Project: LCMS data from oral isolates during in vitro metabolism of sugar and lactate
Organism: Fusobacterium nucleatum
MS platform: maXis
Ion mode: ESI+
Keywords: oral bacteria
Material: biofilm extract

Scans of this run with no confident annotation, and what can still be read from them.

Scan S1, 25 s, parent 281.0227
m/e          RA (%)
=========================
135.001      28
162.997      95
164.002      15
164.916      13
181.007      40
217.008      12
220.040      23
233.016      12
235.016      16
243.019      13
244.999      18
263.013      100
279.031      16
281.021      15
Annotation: Mass differences fit H2O to 263.013, 2 H2O to 244.999, CH2O2 to 235.016, CH4S to 233.016. Tentative formulas, best first: C11H9N2O5S+, score 0.80. The first would be C11H8N2O5S as [M+H]+. If C11H9N2O5S+: fragments: 263.013 C11H7N2O4S+, 235.016 C10H7N2O3S+, 181.007 C7H5N2O2S+. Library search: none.

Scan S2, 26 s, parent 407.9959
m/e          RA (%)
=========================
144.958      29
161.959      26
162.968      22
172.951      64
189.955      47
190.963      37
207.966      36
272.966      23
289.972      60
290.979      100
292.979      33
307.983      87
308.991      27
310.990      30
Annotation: Reads as inorganic or metal-containing ion. Estimated probability 0.80.

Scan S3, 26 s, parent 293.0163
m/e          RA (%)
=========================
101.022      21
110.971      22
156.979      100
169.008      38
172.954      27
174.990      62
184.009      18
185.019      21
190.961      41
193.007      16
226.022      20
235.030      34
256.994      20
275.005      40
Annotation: Mass differences fit H2O to 275.005, 2 H2O to 256.994. No confident formula. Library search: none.

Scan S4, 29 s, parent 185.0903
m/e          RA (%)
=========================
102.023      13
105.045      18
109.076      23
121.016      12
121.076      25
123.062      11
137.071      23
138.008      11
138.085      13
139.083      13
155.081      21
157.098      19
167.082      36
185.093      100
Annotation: Mass differences fit CH2O2 to 139.083. No confident formula. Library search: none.

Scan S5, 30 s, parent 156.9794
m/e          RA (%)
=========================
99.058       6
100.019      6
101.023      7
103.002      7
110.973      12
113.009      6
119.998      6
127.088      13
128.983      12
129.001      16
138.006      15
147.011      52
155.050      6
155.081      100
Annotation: Mass differences fit CO to 128.983, CH2O2 to 110.973. No confident formula. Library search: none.

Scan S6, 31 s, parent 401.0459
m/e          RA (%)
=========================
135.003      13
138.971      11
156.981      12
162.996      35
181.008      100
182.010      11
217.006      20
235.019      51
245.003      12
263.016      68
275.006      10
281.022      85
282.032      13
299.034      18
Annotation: Tentative formulas, best first: C17H18ClO7S+, score 0.19. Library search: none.

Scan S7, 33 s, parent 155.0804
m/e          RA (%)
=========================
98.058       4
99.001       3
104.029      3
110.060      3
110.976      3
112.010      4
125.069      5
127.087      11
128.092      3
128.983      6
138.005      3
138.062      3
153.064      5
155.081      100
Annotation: Best ion formula, uncertain: C7H11N2O2+. This scan alone may not settle the call.

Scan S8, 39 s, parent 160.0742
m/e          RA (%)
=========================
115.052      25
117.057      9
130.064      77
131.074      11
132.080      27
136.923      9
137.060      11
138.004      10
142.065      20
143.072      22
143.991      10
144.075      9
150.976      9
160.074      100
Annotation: Best ion formula, uncertain: C8H11NNaO+. Another ion of the same compound would help confirm this.

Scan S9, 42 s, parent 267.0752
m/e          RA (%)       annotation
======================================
114.024      12
128.983      9
136.931      11
182.942      8
200.943      10
203.077      77           C9H12N2NaO2+ (CH4OS lost)
205.085      9            C10H14NaO3+ (H2N2S lost)
220.023      10
220.993      9
221.092      8
228.066      10
253.929      11
254.907      9
267.077      100          C10H16N2NaO3S+ precursor
Annotation: Best ion formula, uncertain: C10H16N2NaO3S+. This scan alone may not settle the call. Estimated probability 0.59.
Possible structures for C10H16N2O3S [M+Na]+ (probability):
- Cyclo(L-Pro-OMet), C[S+]([O-])CCC1NC(=O)C2CCCN2C1=O (0.22)
- not listed (0.78)

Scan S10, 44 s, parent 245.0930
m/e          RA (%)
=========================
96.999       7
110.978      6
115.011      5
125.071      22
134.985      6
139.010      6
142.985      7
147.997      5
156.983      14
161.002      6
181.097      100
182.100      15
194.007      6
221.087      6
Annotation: Best ion formula, uncertain: C13H13N2O3+. This scan alone may not settle the call.

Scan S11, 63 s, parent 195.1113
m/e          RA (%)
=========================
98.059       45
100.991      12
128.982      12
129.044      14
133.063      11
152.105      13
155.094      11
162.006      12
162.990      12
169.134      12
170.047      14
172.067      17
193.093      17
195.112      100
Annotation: Best ion formula, uncertain: C10H15N2O2+. This scan alone may not settle the call.

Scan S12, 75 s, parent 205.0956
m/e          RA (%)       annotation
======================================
115.056      11
117.056      14
118.065      24           C8H8N+ (C3H5NO2 lost)
119.069      14
132.084      12
135.946      9
142.063      23           C10H8N+ (CH5NO2 lost)
143.070      21
146.059      71           C9H8NO+ (C2H5NO lost)
147.058      14
159.092      17           C10H11N2+ (CH2O2 lost)
170.058      21           C11H8NO+ (H2O + NH3 lost)
188.070      100          C11H10NO2+ (NH3 lost)
189.072      16
Annotation: Best ion formula, uncertain: C11H13N2O2+. Class: Carboxylic acids and derivatives. Estimated probability 0.84.
Possible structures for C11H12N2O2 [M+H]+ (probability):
- Tryptophan, NC(Cc1c[nH]c2ccccc12)C(=O)O (0.38)
- not listed (0.62)

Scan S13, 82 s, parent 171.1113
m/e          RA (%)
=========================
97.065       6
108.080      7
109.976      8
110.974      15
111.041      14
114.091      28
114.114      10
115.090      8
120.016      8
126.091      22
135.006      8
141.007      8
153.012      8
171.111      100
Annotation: Best ion formula, uncertain: C8H15N2O2+. This scan alone may not settle the call.

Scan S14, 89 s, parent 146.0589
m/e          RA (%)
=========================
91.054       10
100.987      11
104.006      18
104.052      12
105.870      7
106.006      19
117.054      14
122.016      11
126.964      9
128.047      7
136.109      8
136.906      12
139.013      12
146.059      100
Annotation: Best ion formula, uncertain: C9H8NO+. This scan alone may not settle the call.

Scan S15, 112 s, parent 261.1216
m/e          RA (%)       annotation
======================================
107.049      31           C7H7O+
108.050      5
109.057      4
113.070      11           C5H9N2O+
119.045      5            C3H7N2O3+
121.064      5            C8H9O+
136.076      35           C8H10NO+
154.076      12
155.083      12           C7H11N2O2+
156.080      8            C11H10N+
220.097      4            C12H14NO3+ (C2H3N lost)
233.127      10           C13H17N2O2+ (CO lost)
234.129      5
261.122      100          C14H17N2O3+ precursor
Annotation: Likely cyclo(tyrosyl-prolyl), O=C1NC(Cc2ccc(O)cc2)C(=O)N2CCCC12 or a close isomer (C14H16N2O3, [M+H]+). This scan alone may not settle the call. Estimated probability 0.76.
Possible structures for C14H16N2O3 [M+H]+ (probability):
- cyclo(tyrosyl-prolyl), O=C1NC(Cc2ccc(O)cc2)C(=O)N2CCCC12 (0.76)
- not listed (0.24)
